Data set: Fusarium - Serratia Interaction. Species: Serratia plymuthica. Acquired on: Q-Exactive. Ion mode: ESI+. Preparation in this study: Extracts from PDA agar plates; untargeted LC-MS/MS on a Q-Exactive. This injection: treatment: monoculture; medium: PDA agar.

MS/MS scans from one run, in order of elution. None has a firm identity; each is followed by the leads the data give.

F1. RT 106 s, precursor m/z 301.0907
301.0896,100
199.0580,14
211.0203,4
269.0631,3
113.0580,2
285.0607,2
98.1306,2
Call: Formula candidates: C11H18NaO8+ (77% of fragment height).

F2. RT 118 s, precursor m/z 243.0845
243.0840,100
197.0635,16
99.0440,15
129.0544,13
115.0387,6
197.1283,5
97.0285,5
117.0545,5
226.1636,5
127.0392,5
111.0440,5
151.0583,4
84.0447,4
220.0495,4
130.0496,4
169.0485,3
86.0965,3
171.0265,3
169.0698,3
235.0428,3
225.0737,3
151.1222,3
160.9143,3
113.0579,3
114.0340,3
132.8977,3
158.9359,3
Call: Losses from the precursor: H2O to 225.0737. By mass alone: 117.0545 C5H9O3+, 115.0387 C5H7O3+, 97.0285 C5H5O2+, 84.0447 C4H6NO+. Possible markers: 84.0447 (glutamate or glutamine fragment).

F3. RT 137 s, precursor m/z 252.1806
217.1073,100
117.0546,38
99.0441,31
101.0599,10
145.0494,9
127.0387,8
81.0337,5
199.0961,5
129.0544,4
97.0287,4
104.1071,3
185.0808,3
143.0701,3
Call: Unknown.

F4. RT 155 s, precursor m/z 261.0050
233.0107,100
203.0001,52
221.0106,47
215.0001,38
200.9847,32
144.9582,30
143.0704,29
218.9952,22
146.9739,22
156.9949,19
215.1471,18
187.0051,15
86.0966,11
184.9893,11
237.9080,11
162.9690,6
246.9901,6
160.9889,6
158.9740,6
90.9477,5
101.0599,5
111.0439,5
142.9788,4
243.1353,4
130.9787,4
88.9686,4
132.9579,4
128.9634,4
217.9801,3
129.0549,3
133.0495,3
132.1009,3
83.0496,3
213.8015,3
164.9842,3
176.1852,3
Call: Reads as iron adduct ion (FeC8H13O6+).

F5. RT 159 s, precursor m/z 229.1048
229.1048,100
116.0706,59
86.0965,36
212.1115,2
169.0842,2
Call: By mass alone: 86.0965 C5H12N+. Possible markers: 86.0965 (leucine or isoleucine immonium).

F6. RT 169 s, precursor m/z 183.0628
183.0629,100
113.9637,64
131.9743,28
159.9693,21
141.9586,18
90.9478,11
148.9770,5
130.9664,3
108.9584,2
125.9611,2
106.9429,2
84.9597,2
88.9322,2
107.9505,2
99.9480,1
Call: Best ion formula, uncertain: C7H12NaO4+. Some main peaks are unassigned, so the spectrum may be mixed.

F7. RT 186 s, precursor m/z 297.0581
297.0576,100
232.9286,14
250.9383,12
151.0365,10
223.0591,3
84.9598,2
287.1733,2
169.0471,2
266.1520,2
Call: Best ion formula, uncertain: C11H14NaO8+. May be an in-source fragment.

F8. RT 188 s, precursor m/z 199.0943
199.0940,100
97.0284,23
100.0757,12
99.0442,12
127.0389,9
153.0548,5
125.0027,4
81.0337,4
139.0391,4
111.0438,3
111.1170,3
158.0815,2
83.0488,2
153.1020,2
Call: By mass alone: 158.0815 C7H12NO3+, 153.0548 C8H9O3+, 139.0391 C7H7O3+.

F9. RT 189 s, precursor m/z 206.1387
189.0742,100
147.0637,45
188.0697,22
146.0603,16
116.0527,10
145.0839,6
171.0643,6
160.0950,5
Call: The ion is C9H20NO4+. A better scan would help confirm this. Some main peaks are unassigned, so the spectrum may be mixed.

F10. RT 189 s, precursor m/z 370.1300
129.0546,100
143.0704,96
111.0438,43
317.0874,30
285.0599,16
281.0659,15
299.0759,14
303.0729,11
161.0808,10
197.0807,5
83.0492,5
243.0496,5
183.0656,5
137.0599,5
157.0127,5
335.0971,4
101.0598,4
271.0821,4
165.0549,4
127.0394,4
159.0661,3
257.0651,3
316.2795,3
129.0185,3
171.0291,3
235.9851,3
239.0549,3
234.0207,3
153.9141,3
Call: By mass alone: 143.0704 C7H11O3+, 83.0492 C5H7O+.

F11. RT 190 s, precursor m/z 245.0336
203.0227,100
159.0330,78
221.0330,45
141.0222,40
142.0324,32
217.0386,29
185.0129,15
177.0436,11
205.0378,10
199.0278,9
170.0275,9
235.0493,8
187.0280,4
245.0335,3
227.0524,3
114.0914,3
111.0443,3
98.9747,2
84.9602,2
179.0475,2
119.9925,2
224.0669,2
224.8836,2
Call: Reads as calcium adduct ion (CaC8H13O6+).

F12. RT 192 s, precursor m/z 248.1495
85.0285,100 C4H5O2+
213.0756,61
102.0550,50 C4H8NO2+
129.0547,20 C6H9O3+
158.1176,15 C8H16NO2+ (loss of C3H6O3)
224.9273,13
188.1284,11 C9H18NO3+ (loss of C2H4O2)
212.1287,6 C11H18NO3+ (loss of 2 H2O)
248.1497,5 C11H22NO5+ precursor
111.0439,5 C6H7O2+
152.1074,5 C9H14NO+ (loss of C2H8O4)
146.0267,3
141.0173,3
170.1181,3
130.1220,3
115.8928,3
86.9719,2
Call: Likely formula C11H21NO5 ([M+H]+, ion C11H22NO5+).

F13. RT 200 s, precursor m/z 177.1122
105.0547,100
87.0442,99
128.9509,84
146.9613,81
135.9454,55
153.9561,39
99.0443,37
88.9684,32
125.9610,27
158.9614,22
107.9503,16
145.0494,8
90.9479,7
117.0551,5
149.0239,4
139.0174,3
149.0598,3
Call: Likely formula C8H16O4 ([M+H]+, ion C8H17O4+). Some main peaks are unassigned, so the spectrum may be mixed.

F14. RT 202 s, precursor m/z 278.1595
243.0864,100
97.0285,98 C5H5O2+
129.0546,71 C6H9O3+
115.0390,44 C5H7O3+
208.9892,25
133.0491,24 C5H9O4+
99.0439,23 C5H7O2+
111.0439,21 C6H7O2+
214.1077,21 C10H16NO4+ (loss of C2H8O2)
87.0442,17 C4H7O2+
131.0703,14 C6H11O3+
225.0763,11
261.0982,10
158.0453,6
83.0492,6 C5H7O+
113.0598,6 C6H9O2+
127.0391,5 C6H7O3+
101.0598,5 C5H9O2+
182.1175,4 C10H16NO2+ (loss of C2H8O4)
232.1170,4 C10H18NO5+ (loss of C2H6O)
186.1129,3
212.9836,3
234.0747,3
159.8969,3
130.0500,3
83.9413,3
Call: The ion is C12H24NO6+. Another ion of the same compound would help confirm this.

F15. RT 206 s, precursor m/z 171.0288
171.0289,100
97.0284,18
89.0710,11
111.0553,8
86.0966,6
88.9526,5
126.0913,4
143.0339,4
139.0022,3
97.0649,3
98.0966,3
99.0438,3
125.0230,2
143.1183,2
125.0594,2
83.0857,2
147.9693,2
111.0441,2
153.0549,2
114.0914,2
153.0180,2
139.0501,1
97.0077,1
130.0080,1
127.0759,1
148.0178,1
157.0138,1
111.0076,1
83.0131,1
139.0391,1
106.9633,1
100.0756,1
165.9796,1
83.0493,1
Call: Losses from the precursor: CO to 143.0339, CH4O to 139.0022, CH2O2 to 125.0230, C2H2O3 to 97.0284. By mass alone: 111.0441 C6H7O2+, 97.0284 C5H5O2+.
